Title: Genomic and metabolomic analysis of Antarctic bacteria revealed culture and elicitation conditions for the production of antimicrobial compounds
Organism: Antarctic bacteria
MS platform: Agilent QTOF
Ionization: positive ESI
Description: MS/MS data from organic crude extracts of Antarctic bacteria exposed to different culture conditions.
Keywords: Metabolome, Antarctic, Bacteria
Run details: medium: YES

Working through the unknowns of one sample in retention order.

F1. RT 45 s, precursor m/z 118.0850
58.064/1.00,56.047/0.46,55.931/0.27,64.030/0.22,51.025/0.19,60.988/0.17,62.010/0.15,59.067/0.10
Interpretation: Ion formula C5H12NO2+; adduct and structure open. This scan alone may not settle the call. Some main peaks are unassigned, so the spectrum may be mixed.

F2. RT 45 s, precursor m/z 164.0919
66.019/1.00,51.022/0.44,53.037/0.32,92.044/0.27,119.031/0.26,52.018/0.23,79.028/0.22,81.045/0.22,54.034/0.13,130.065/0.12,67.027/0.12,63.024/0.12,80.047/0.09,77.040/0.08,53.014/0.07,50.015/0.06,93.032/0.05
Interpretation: Ion formula C7H10N5+; adduct and structure open. This scan alone may not settle the call. Some main peaks are unassigned, so the spectrum may be mixed.

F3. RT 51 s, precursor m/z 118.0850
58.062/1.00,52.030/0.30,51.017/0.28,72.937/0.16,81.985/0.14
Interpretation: Ion formula C5H12NO2+; adduct and structure open. This scan alone may not settle the call. Some main peaks are unassigned, so the spectrum may be mixed.

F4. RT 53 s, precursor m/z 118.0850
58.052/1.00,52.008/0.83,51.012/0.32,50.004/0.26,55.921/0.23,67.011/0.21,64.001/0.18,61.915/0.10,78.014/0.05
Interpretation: Best ion formula, uncertain: C5H12NO2+. This scan alone may not settle the call. Some main peaks are unassigned, so the spectrum may be mixed.

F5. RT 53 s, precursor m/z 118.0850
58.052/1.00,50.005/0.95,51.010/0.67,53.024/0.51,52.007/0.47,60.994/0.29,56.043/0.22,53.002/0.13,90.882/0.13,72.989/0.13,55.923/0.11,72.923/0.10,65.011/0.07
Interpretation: Ion formula C5H12NO2+; adduct and structure open. This scan alone may not settle the call. Some main peaks are unassigned, so the spectrum may be mixed.

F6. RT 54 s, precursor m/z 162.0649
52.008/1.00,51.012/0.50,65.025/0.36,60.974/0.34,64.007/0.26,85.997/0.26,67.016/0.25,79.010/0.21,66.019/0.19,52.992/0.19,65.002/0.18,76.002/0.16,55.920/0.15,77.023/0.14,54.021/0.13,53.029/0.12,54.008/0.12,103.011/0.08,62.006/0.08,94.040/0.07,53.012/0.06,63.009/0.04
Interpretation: Ion formula C8H8N3O+; adduct and structure open. This scan alone may not settle the call. Some main peaks are unassigned, so the spectrum may be mixed.

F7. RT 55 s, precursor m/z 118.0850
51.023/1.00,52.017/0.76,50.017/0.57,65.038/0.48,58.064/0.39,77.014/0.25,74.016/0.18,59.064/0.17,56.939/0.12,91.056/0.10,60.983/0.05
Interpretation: Best ion formula, uncertain: C5H12NO2+.
Fragment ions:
- 51.023 = C4H3+ (CH9NO2 lost)
- 52.017 = C3H2N+ (C2H10O2 lost)
- 58.064 = C3H8N+ (C2H4O2 lost)
- 65.038 = C5H5+ (2 H2O + NH3 lost)

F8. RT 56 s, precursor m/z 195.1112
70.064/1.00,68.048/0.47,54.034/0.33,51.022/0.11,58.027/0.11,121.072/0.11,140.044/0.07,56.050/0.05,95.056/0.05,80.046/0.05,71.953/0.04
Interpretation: Tentatively O=C1C2CCCN2C(=O)C2CCCN12 or a related isomer (C10H14N2O2, [M+H]+).
Fragment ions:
- 51.022 = C4H3+
- 54.034 = C3H4N+
- 56.050 = C3H6N+
- 58.027 = C2H4NO+
- 68.048 = C4H6N+
- 70.064 = C4H8N+
Ranked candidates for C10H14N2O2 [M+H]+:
- O=C1C2CCCN2C(=O)C2CCCN12 (0.58)
- C=CCC1NC(=O)C2CCCN2C1=O (0.04)
- not listed (0.38)

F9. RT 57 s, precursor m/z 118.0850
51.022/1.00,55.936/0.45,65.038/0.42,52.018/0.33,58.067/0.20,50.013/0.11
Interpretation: Best ion formula, uncertain: C5H12NO2+.
Fragment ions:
- 51.022 = C4H3+ (CH9NO2 lost)
- 52.018 = C3H2N+ (C2H10O2 lost)
- 65.038 = C5H5+ (2 H2O + NH3 lost)

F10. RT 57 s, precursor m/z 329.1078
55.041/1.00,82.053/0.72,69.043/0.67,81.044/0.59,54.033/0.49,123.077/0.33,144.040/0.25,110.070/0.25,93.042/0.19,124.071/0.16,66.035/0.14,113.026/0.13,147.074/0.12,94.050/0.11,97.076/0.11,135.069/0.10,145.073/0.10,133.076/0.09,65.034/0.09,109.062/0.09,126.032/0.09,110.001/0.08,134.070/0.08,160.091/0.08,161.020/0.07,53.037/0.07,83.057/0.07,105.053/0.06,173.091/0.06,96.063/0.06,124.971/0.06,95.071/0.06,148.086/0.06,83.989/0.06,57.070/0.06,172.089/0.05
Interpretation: Small ions: 147.074 C5H11N2O3+, 105.053 C4H9O3+, 97.076 C5H9N2+, 69.043 C3H5N2+, 66.035 C4H4N+, 57.070 C4H9+, 54.033 C3H4N+. Tentative formulas, best first: C12H17N4O7+ (score 0.24, explains 100%).

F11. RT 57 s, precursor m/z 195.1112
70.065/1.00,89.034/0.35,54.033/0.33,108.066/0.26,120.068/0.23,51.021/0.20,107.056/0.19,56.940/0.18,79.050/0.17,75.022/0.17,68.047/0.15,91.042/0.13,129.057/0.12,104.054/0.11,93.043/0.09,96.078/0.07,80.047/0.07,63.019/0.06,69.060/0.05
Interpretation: Ion formula C10H15N2O2+; adduct and structure open. This scan alone may not settle the call.
Fragment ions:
- 51.021 = C4H3+
- 54.033 = C3H4N+
- 70.065 = C4H8N+
- 89.034 = C2H5N2O2+
- 93.043 = C5H5N2+
Ranked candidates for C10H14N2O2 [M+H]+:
- O=C1C2CCCN2C(=O)C2CCCN12 (0.21)
- not listed (0.79)

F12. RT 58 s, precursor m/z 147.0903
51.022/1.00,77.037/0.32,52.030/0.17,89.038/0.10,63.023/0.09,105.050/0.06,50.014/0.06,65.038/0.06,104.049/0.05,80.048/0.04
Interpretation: [M+H]+ of C9H10N2; best candidate, uncertain: Dimethylbenzimidazole, Cc1cc2nc[nH]c2cc1C.
Fragment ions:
- 51.022 = C4H3+ (C5H8N2 lost)
- 63.023 = C5H3+ (C4H8N2 lost)
- 65.038 = C5H5+ (C4H6N2 lost)
- 77.037 = C6H5+ (C3H6N2 lost)
- 80.048 = C5H6N+ (C4H5N lost)
- 89.038 = C7H5+ (C2H6N2 lost)
- 104.049 = C7H6N+ (C2H5N lost)
Ranked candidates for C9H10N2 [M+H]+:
- Dimethylbenzimidazole, Cc1cc2nc[nH]c2cc1C (0.51)
- 1,3-Dimethylpyrrolo[1,2-a]pyrazine, Cc1cn2cccc2c(C)n1 (0.06)
- 3,4-Dimethylpyrrolo[1,2-a]pyrazine, Cc1ncc2cccn2c1C (0.05)
- not listed (0.38)

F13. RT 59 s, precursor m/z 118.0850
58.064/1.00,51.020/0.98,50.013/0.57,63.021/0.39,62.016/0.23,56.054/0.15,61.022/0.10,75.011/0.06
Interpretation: Ion formula C5H12NO2+; adduct and structure open. This scan alone may not settle the call.

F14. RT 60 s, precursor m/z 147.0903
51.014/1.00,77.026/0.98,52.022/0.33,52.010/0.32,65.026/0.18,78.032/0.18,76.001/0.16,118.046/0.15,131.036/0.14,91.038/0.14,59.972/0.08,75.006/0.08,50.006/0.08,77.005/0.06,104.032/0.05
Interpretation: Ion formula C9H11N2+; adduct and structure open. This scan alone may not settle the call. Some main peaks are unassigned, so the spectrum may be mixed.

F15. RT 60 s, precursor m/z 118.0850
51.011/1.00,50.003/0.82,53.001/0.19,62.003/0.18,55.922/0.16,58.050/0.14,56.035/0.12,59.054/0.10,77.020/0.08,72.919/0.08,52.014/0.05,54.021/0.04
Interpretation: Best ion formula, uncertain: C5H12NO2+.

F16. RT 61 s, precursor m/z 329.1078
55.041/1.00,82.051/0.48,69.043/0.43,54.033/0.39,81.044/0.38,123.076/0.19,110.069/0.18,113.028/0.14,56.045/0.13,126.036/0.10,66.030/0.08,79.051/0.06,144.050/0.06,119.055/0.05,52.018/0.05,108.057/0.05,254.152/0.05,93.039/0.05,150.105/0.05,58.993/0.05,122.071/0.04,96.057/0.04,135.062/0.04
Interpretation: Small ions: 69.043 C3H5N2+, 54.033 C3H4N+, 52.018 C3H2N+.
